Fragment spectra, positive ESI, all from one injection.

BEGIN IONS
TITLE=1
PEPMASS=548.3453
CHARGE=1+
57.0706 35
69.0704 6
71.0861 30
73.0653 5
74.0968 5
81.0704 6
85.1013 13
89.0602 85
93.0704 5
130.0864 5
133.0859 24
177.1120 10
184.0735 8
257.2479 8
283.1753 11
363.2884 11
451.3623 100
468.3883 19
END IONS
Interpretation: Tentatively CCCCCCCCCCCCOCCOCCOCCOCCOCCOCCOS(=O)(=O)O or a related isomer (C24H50O10S, [M+NH4]+). Likely class: Organic sulfuric acids and derivatives. RT = 3.7 min.
Assigned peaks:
- 451.3623 = C24H51O7+ loss of H3NO3S
- 283.1753 = C12H27O7+
- 257.2479 = C16H33O2+
- 177.1120 = C8H17O4+
- 133.0859 = C6H13O3+
- 93.0704 = C7H9+
- 89.0602 = C4H9O2+
- 85.1013 = C6H13+
- 81.0704 = C6H9+
- 73.0653 = C4H9O+
- 71.0861 = C5H11+
- 69.0704 = C5H9+
- 57.0706 = C4H9+
Possible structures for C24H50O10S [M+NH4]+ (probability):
- 55% CCCCCCCCCCCCOCCOCCOCCOCCOCCOCCOS(=O)(=O)O
- 45% not listed

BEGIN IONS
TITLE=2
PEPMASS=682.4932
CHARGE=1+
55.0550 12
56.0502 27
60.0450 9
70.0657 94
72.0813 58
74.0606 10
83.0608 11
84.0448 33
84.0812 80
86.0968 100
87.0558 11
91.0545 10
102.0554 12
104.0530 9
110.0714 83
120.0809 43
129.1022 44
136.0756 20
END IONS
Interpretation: Fragments with one fitting formula: 120.0809 C8H10N+, 110.0714 C5H8N3+, 102.0554 C4H8NO2+, 91.0545 C7H7+, 87.0558 C3H7N2O+, 86.0968 C5H12N+, 84.0812 C5H10N+, 84.0448 C4H6NO+, 83.0608 C4H7N2+, 74.0606 C3H8NO+, 72.0813 C4H10N+, 70.0657 C4H8N+, 60.0450 C2H6NO+, 56.0502 C3H6N+, 55.0550 C4H7+. No confident formula. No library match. RT = 5.8 min

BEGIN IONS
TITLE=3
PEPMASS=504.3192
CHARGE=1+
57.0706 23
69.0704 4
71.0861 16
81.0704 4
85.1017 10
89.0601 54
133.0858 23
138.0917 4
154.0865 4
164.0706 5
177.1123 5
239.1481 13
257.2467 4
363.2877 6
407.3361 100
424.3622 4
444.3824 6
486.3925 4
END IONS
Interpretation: Likely C12-alkyl-5-ethoxy-sulfate, CCCCCCCCCCCCOCCOCCOCCOCCOCCOS(=O)(=O)O or a close isomer (C22H46O9S, [M+NH4]+). RT = 3.7 min.
Assigned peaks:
- 407.3361 = C22H47O6+ loss of H3NO3S
- 239.1481 = C14H23OS+
- 177.1123 = C8H17O4+
- 164.0706 = C9H10NO2+
- 133.0858 = C6H13O3+
- 89.0601 = C4H9O2+
- 85.1017 = C6H13+
- 81.0704 = C6H9+
- 71.0861 = C5H11+
- 57.0706 = C4H9+
Possible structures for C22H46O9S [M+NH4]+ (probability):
- 71% C12-alkyl-5-ethoxy-sulfate, CCCCCCCCCCCCOCCOCCOCCOCCOCCOS(=O)(=O)O
- 29% not listed

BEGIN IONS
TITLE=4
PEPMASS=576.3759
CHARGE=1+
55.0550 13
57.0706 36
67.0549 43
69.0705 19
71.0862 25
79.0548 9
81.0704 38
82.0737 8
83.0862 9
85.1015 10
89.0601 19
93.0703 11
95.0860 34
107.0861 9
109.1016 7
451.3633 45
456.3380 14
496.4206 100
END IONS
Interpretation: Mass differences fit SO3 to 496.4206. Fragments with one fitting formula: 109.1016 C8H13+, 107.0861 C8H11+, 95.0860 C7H11+, 93.0703 C7H9+, 89.0601 C4H9O2+, 85.1015 C6H13+, 83.0862 C6H11+, 81.0704 C6H9+, 79.0548 C6H7+, 71.0862 C5H11+, 69.0705 C5H9+, 67.0549 C5H7+, 57.0706 C4H9+, 55.0550 C4H7+. No confident formula. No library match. RT = 3.7 min

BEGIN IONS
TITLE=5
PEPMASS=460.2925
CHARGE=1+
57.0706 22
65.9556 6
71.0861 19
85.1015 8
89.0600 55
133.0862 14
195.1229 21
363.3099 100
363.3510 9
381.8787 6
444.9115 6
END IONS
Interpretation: Tentatively CCCCCCCCCCCCOCCOCCOCCOCCOS(=O)(=O)O or a related isomer (C20H42O8S, [M+NH4]+). Likely class: Organic sulfuric acids and derivatives. RT = 3.8 min.
Assigned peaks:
- 363.3099 = C20H43O5+ loss of H3NO3S
- 195.1229 = C8H19O5+
- 133.0862 = C6H13O3+
- 89.0600 = C4H9O2+
- 85.1015 = C6H13+
- 71.0861 = C5H11+
- 57.0706 = C4H9+
Possible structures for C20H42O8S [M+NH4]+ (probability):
- 68% CCCCCCCCCCCCOCCOCCOCCOCCOS(=O)(=O)O
- 32% not listed

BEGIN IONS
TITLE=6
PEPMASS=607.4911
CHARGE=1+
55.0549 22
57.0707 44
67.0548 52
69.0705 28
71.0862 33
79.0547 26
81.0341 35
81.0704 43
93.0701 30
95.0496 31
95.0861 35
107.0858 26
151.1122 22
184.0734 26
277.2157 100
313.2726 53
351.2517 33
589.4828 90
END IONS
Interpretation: Mass differences fit H2O to 589.4828. Fragments with one fitting formula: 151.1122 C10H15O+, 107.0858 C8H11+, 95.0861 C7H11+, 95.0496 C6H7O+, 93.0701 C7H9+, 81.0704 C6H9+, 81.0341 C5H5O+, 79.0547 C6H7+, 71.0862 C5H11+, 69.0705 C5H9+, 67.0548 C5H7+, 57.0707 C4H9+, 55.0549 C4H7+. No confident formula. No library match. RT = 3.9 min

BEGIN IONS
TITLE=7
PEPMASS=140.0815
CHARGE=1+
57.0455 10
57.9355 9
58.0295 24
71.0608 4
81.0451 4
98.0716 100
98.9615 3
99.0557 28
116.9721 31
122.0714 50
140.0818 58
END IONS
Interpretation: Likely formula C6H9N3O ([M+H]+, ion C6H10N3O+). RT = 3.8 min.
Assigned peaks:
- 140.0818 = precursor
- 122.0714 = C6H8N3+ loss of H2O
- 99.0557 = C4H7N2O+ loss of C2H3N
- 98.0716 = C4H8N3+ loss of C2H2O
- 71.0608 = C3H7N2+ loss of C3H3NO
- 58.0295 = C2H4NO+ loss of C4H6N2
- 57.0455 = C2H5N2+ loss of C4H5NO

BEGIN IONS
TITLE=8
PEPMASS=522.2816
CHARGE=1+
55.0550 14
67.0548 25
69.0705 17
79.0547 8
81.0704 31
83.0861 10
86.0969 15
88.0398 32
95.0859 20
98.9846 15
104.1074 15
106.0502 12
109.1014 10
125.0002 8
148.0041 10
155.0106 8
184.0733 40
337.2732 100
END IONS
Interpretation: Likely the lipid LPS 18:2 (C24H44NO9P, [M+H]+). RT = 5.6 min.
Assigned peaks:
- 337.2732 = C21H37O3+ loss of C3H8NO6P
- 184.0733 = C5H15NO4P+
- 155.0106 = C3H8O5P+
- 125.0002 = C2H6O4P+
- 109.1014 = C8H13+
- 106.0502 = C3H8NO3+
- 104.1074 = C5H14NO+
- 98.9846 = H4O4P+
- 95.0859 = C7H11+
- 88.0398 = C3H6NO2+
- 86.0969 = C5H12N+
- 83.0861 = C6H11+
- 81.0704 = C6H9+
- 79.0547 = C6H7+
- 69.0705 = C5H9+
- 67.0548 = C5H7+
- 55.0550 = C4H7+

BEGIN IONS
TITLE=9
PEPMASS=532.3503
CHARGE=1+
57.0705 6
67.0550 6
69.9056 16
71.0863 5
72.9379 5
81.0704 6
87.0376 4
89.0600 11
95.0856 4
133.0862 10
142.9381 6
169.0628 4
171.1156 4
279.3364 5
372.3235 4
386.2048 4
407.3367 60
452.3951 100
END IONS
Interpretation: Mass differences fit SO3 to 452.3951. Fragments with one fitting formula: 89.0600 C4H9O2+, 81.0704 C6H9+, 67.0550 C5H7+, 57.0705 C4H9+. No confident formula. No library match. RT = 3.7 min

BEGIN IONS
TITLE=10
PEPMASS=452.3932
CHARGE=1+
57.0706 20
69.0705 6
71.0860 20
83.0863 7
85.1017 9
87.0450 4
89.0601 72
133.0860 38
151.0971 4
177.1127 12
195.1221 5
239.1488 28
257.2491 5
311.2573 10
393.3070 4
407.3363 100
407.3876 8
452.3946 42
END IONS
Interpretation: Tentatively CCCCCCCCCCCCCCOCCOCCOCCOCCOCCO or a related isomer (C24H50O6, [M+NH4]+). Likely class: Organooxygen compounds. RT = 3.7 min.
Assigned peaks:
- 452.3946 = precursor
- 407.3363 = C22H47O6+ loss of C2H7N
- 239.1488 = C10H23O6+
- 151.0971 = C6H15O4+
- 87.0450 = C4H7O2+
- 85.1017 = C6H13+
- 83.0863 = C6H11+
- 71.0860 = C5H11+
- 69.0705 = C5H9+
- 57.0706 = C4H9+
Possible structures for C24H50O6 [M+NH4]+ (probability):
- 57% CCCCCCCCCCCCCCOCCOCCOCCOCCOCCO
- 43% not listed

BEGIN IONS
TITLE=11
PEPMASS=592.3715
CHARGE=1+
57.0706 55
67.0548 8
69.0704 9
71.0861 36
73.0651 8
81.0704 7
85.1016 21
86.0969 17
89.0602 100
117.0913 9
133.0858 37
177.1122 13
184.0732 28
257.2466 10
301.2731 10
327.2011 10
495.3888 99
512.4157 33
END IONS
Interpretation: Likely formula C26H54O11S ([M+NH4]+, ion C26H58NO11S+). RT = 3.6 min.
Assigned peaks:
- 495.3888 = C26H55O8+ loss of H3NO3S
- 327.2011 = C14H31O8+
- 301.2731 = C18H37O3+
- 184.0732 = C9H12O4+•
- 177.1122 = C8H17O4+
- 133.0858 = C6H13O3+
- 117.0913 = C6H13O2+
- 89.0602 = C4H9O2+
- 85.1016 = C6H13+
- 81.0704 = C6H9+
- 73.0651 = C4H9O+
- 71.0861 = C5H11+
- 69.0704 = C5H9+
- 67.0548 = C5H7+
- 57.0706 = C4H9+
Possible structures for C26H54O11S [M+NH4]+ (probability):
- 52% CCCCCCCCCCCCOCCOCCOCCOCCOCCOCCOCCOS(=O)(=O)O
- 48% not listed

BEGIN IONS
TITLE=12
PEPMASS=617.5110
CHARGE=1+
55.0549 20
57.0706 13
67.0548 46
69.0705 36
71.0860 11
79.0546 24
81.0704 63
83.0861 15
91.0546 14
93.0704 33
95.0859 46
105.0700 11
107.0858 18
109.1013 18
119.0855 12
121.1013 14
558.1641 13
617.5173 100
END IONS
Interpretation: Likely formula C39H68O5 ([M+H]+, ion C39H69O5+). RT = 4.3 min.
Assigned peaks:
- 617.5173 = precursor
- 121.1013 = C9H13+
- 119.0855 = C9H11+
- 109.1013 = C8H13+
- 107.0858 = C8H11+
- 105.0700 = C8H9+
- 95.0859 = C7H11+
- 93.0704 = C7H9+
- 91.0546 = C7H7+
- 83.0861 = C6H11+
- 81.0704 = C6H9+
- 79.0546 = C6H7+
- 71.0860 = C5H11+
- 69.0705 = C5H9+
- 67.0548 = C5H7+
- 57.0706 = C4H9+
- 55.0549 = C4H7+

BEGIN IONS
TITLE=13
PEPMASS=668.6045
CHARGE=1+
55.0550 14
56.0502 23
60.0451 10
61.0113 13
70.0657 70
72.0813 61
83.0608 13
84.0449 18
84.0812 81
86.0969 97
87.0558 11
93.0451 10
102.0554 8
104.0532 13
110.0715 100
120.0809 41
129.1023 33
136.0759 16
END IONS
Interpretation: Fragments with one fitting formula: 120.0809 C8H10N+, 110.0715 C5H8N3+, 102.0554 C4H8NO2+, 93.0451 C5H5N2+, 87.0558 C3H7N2O+, 86.0969 C5H12N+, 84.0812 C5H10N+, 84.0449 C4H6NO+, 83.0608 C4H7N2+, 72.0813 C4H10N+, 70.0657 C4H8N+, 60.0451 C2H6NO+, 56.0502 C3H6N+, 55.0550 C4H7+. Candidate ion formulas, none certain: C43H78N3O2+ (93% of fragment height). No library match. RT = 5.8 min

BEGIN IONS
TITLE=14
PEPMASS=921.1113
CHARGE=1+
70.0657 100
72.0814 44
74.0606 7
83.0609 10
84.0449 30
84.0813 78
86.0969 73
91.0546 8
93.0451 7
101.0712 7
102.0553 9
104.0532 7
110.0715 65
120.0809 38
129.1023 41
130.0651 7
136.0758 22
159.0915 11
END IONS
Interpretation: Fragments with one fitting formula: 159.0915 C10H11N2+, 130.0651 C9H8N+, 120.0809 C8H10N+, 110.0715 C5H8N3+, 102.0553 C4H8NO2+, 101.0712 C4H9N2O+, 93.0451 C5H5N2+, 91.0546 C7H7+, 86.0969 C5H12N+, 84.0813 C5H10N+, 84.0449 C4H6NO+, 83.0609 C4H7N2+, 74.0606 C3H8NO+, 72.0814 C4H10N+, 70.0657 C4H8N+. No confident formula. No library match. RT = 5.8 min

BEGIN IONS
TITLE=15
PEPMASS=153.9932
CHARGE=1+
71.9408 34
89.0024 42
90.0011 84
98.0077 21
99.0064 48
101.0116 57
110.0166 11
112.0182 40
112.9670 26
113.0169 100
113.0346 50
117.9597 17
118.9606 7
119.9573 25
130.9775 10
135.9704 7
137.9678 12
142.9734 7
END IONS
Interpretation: No confident formula. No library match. RT = 5.7 min

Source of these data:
Source: Golden Syrian hamster
Acquired on: Q Exactive Plus
Study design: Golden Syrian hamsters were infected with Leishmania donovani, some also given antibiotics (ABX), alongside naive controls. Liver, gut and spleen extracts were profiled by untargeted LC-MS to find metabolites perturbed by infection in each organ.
Treatment: no antibiotics
Material: liver
Health: infected with Leishmania donovani
Method: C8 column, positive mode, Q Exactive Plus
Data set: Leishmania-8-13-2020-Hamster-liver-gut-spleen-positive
